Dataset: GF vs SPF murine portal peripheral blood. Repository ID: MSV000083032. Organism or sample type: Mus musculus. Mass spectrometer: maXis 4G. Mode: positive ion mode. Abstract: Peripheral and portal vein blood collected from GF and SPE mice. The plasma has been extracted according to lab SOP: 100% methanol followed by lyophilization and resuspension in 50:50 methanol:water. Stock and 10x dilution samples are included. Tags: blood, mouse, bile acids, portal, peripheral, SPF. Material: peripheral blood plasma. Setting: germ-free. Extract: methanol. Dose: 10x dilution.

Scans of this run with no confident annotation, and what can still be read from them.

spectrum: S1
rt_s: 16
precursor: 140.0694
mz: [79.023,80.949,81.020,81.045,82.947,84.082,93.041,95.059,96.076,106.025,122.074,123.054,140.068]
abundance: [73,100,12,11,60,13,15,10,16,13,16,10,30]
Unassigned.

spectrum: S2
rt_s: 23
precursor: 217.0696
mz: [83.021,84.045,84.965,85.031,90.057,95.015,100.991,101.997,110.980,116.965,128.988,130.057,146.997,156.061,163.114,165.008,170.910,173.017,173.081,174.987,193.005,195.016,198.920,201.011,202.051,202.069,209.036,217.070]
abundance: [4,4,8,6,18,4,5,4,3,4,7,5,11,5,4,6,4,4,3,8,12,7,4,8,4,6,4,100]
Mass differences fit CO2 to 173.081.

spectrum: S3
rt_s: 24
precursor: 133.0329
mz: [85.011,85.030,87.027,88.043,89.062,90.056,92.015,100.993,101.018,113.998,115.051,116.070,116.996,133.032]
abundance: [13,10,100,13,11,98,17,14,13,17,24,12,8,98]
Mass differences fit CH2O2 to 87.027, CH4S to 85.030.
